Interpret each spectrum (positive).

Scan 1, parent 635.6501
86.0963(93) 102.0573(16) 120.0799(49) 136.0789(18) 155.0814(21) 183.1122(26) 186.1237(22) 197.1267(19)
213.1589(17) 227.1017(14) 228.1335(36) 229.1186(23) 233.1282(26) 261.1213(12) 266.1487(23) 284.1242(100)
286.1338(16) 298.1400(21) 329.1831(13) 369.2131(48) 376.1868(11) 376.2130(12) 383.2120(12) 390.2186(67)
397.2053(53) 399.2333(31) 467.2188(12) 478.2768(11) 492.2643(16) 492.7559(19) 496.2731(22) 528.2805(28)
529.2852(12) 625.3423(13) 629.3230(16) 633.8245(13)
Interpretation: Small ions: 120.0799 C8H10N+, 86.0963 C5H12N+. Formula: undetermined. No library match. tR 2.8 min.

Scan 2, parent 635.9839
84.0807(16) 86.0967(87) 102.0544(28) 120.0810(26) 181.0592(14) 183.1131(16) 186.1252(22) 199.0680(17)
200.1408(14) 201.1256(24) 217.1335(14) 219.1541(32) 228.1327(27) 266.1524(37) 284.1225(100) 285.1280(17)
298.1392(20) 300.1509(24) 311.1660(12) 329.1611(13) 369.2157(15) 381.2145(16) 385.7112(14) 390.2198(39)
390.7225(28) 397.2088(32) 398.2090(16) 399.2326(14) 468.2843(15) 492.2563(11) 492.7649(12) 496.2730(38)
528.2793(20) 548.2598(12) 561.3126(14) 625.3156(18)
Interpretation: Small ions: 120.0810 C8H10N+, 102.0544 C4H8NO2+, 86.0967 C5H12N+, 84.0807 C5H10N+. Formula: undetermined. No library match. tR 2.8 min.

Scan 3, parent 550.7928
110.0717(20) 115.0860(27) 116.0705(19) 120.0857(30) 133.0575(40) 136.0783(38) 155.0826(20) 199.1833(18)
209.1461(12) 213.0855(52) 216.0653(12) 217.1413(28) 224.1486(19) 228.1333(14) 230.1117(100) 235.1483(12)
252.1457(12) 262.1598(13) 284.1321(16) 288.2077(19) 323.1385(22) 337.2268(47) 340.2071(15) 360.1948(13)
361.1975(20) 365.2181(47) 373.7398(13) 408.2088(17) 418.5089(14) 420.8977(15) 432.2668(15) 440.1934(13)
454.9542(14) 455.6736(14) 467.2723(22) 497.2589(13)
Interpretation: Small ions: 116.0705 C5H10NO2+, 115.0860 C5H11N2O+. Formula: undetermined. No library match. tR 2.9 min.

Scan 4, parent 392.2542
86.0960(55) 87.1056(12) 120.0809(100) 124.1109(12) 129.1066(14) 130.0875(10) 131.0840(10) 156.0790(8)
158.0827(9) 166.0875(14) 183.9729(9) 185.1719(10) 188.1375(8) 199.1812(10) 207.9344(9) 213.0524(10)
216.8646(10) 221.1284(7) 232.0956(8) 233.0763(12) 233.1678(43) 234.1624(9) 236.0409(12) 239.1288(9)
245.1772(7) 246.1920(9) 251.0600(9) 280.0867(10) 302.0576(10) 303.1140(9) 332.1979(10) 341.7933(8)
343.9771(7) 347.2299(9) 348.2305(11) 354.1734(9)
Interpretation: Ion formula probably C21H34N3O4+. tR 3.0 min.

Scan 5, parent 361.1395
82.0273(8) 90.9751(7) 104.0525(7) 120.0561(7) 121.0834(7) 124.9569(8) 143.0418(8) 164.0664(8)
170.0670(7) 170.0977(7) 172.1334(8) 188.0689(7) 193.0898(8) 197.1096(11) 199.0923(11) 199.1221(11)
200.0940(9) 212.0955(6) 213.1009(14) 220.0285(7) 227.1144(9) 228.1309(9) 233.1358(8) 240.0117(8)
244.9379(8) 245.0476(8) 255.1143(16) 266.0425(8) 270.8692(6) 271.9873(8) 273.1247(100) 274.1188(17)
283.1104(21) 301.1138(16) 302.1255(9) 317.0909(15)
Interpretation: Ion formula probably C18H21N2O6+. tR 3.0 min.
Peak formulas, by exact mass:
- 317.0909 C16H15NO6+•
- 274.1188 C16H18O4+•
- 273.1247 C15H17N2O3+ loss of C3H4O3
- 255.1143 C15H15N2O2+
- 199.1221 C13H15N2+

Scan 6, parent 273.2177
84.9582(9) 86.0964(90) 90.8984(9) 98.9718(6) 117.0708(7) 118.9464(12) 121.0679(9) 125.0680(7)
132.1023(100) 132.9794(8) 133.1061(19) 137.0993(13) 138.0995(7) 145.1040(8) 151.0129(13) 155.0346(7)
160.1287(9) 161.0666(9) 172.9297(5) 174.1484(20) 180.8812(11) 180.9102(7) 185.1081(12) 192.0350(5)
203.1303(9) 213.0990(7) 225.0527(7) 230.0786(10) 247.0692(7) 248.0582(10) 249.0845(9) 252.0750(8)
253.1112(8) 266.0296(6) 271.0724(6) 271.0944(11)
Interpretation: Likely formula C14H28N2O3 ([M+H]+, ion C14H29N2O3+). Likely class: Carboxylic acids and derivatives. tR 3.0 min.
Peak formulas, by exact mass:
- 174.1484 C9H20NO2+ loss of C5H9NO
- 132.1023 C6H14NO2+
- 117.0708 C9H9+
- 86.0964 C5H12N+
Candidates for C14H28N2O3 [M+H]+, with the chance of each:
- 2-(heptan-2-ylcarbamoylamino)hexanoic acid, CCCCCC(C)NC(=O)NC(CCCC)C(=O)O: 8%
- 2-(5-methylhexylcarbamoylamino)hexanoic acid, CCCCC(NC(=O)NCCCCC(C)C)C(=O)O: 6%
- 2-(3-ethylpentan-2-ylcarbamoylamino)hexanoic acid, CCCCC(NC(=O)NC(C)C(CC)CC)C(=O)O: 6%
- other: 80%

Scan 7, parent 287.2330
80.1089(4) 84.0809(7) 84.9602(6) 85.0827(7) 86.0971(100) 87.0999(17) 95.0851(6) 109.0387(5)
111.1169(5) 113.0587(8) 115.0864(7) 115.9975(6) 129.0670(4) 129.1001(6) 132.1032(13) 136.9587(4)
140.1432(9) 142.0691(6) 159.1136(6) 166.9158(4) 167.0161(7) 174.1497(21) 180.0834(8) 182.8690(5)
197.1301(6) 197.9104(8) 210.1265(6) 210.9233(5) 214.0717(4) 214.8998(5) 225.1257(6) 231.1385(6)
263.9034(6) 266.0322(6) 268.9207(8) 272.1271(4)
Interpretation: Likely formula C15H30N2O3 ([M+H]+, ion C15H31N2O3+). Likely class: Carboxylic acids and derivatives. tR 3.3 min.
Peak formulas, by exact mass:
- 174.1497 C9H20NO2+
- 159.1136 C7H15N2O2+
- 140.1432 C9H18N+
- 115.0864 C5H11N2O+
- 111.1169 C8H15+
- 109.0387 C5H5N2O+
- 95.0851 C7H11+
- 86.0971 C5H12N+
- 84.0809 C5H10N+

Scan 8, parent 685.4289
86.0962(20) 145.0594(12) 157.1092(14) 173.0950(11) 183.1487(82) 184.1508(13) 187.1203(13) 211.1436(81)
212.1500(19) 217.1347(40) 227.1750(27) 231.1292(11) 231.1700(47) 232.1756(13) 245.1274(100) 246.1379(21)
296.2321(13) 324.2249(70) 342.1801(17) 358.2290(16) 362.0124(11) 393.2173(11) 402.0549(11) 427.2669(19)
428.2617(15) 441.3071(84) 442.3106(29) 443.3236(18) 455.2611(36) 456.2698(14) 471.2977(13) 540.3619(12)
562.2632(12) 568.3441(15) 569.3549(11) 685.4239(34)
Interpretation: Tentatively CCC(C)C(NC(=O)C(NC(=O)C1CCCN1C(=O)C(Cc1ccccc1)NC(=O)C1CCCN1)C(C)CC)C(=O)NC(C(=O)O)C(C)C or a related isomer (C36H56N6O7, [M+H]+). Likely class: Polypeptides. tR 3.3 min.
Peak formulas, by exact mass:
- 685.4239 C36H57N6O7+ precursor
- 569.3549 C31H47N5O5+•
- 568.3441 C35H44N4O3+•
- 540.3619 C28H50N3O7+
- 471.2977 C26H39N4O4+
- 456.2698 C22H38N3O7+
- 455.2611 C20H35N6O6+
- 443.3236 C22H43N4O5+
- 441.3071 C22H41N4O5+
- 393.2173 C24H29N2O3+
- 342.1801 C19H24N3O3+
- 324.2249 C12H30N5O5+
- 296.2321 C16H30N3O2+
- 245.1274 C14H17N2O2+
- 231.1700 C11H23N2O3+
- 227.1750 C12H23N2O2+
- 217.1347 C13H17N2O+
- 212.1500 C9H18N5O+
- 211.1436 C11H19N2O2+
- 183.1487 C10H19N2O+
- 157.1092 C6H13N4O+
- 86.0962 C5H12N+
Candidates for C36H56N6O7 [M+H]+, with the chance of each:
- CCC(C)C(NC(=O)C(NC(=O)C1CCCN1C(=O)C(Cc1ccccc1)NC(=O)C1CCCN1)C(C)CC)C(=O)NC(C(=O)O)C(C)C: 15%
- other: 85%

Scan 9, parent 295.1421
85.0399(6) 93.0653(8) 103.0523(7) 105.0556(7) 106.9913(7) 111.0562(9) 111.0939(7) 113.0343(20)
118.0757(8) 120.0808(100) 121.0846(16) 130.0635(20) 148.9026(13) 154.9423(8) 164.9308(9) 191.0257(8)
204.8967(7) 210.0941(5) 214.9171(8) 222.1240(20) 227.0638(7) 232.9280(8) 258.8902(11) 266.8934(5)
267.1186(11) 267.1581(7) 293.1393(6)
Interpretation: Small ions: 120.0808 C8H10N+, 113.0343 C4H5N2O2+, 111.0562 C5H7N2O+, 85.0399 C3H5N2O+. Formula: undetermined. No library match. tR 3.5 min.

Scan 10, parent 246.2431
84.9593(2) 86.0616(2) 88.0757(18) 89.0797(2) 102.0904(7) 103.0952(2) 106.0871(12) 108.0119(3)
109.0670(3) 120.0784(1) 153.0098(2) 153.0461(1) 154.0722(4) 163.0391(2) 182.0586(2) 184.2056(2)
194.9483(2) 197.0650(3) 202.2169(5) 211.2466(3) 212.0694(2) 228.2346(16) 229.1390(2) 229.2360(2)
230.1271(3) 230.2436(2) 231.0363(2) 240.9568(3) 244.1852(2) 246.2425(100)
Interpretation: Ion formula C14H32NO2+; adduct and structure open. This scan alone may not settle the call. tR 3.6 min.

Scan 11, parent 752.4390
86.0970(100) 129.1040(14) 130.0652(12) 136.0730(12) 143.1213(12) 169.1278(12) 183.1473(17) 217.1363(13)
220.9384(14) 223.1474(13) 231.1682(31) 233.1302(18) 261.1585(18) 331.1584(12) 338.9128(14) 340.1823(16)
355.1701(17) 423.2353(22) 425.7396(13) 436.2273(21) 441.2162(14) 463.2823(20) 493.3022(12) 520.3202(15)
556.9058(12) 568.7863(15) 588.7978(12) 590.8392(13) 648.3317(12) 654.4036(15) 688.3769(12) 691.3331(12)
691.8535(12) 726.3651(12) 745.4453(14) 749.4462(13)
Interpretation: Small ions: 130.0652 C9H8N+, 86.0970 C5H12N+. Formula: undetermined. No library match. tR 3.8 min.

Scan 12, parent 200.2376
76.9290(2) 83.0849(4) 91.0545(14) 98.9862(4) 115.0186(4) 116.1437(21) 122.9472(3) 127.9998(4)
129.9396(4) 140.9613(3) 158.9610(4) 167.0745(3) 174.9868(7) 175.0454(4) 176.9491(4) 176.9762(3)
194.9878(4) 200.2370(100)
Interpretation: Ion formula probably C13H30N+. tR 3.8 min.

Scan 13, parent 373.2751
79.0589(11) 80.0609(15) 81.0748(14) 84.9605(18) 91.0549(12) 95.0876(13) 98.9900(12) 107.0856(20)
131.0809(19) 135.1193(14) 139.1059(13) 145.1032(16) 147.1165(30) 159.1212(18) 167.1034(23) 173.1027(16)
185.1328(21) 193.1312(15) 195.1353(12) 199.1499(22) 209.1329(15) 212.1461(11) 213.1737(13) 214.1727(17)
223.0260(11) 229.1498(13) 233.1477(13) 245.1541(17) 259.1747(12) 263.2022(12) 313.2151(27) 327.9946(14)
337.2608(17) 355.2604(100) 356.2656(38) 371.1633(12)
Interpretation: Ion formula probably C24H37O3+. Some main peaks are unassigned, so the spectrum may be mixed. tR 4.0 min.

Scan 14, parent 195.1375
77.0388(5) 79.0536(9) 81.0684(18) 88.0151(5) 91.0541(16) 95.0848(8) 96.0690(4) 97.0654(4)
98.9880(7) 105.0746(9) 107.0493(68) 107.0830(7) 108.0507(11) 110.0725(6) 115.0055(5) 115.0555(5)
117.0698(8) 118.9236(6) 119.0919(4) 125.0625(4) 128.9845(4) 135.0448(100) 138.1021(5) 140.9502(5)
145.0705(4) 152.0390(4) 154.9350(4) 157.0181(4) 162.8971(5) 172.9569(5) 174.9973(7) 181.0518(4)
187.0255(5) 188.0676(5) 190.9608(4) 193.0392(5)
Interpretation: Likely formula C12H18O2 ([M+H]+, ion C12H19O2+). tR 4.1 min.

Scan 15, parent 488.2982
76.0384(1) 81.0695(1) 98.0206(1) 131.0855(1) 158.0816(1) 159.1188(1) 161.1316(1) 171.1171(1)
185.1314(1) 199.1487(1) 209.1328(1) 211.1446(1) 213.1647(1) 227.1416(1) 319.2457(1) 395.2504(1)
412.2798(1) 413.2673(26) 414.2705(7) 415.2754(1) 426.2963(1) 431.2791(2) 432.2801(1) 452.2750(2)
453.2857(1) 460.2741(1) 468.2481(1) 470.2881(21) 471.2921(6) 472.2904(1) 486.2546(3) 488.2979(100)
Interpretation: Likely glycocholic acid, CC(CCC(=O)NCC(=O)O)C1CCC2C3C(O)CC4CC(O)CCC4(C)C3CC(O)C12C or a close isomer (C26H43NO6, [M+Na]+). Likely class: Steroids and steroid derivatives. tR 4.3 min.
Peak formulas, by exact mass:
- 488.2979 C26H43NNaO6+ precursor
- 470.2881 C26H41NNaO5+ loss of H2O
- 413.2673 C24H38NaO4+ loss of C2H5NO2
- 158.0816 C7H12NO3+
- 98.0206 C2H5NNaO2+
Candidates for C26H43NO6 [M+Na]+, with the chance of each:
- glycocholic acid, CC(CCC(=O)NCC(=O)O)C1CCC2C3C(O)CC4CC(O)CCC4(C)C3CC(O)C12C: 38%
- CC(CCC(=O)NCC(=O)O)C1CCC2C3CC(O)C4CC(O)CCC4(C)C3CC(O)C12C: 11%
- CC(CCC(=O)NCC(=O)O)C1CCC2C3(O)CCC4CC(O)CCC4(C)C3CC(O)C12C: 5%
- other: 46%

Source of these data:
Organism: Propionibacterium acidifaciens
Acquired on: maXis
This injection: material: bacterial culture; time: 72 h anaerobic incubation; method: polar C18 reverse phase, positive ESI, maXis Q-ToF; extract: methanol; medium: fecal culture medium with bile salts; strain: Propionibacterium acidifaciens F0233
Project: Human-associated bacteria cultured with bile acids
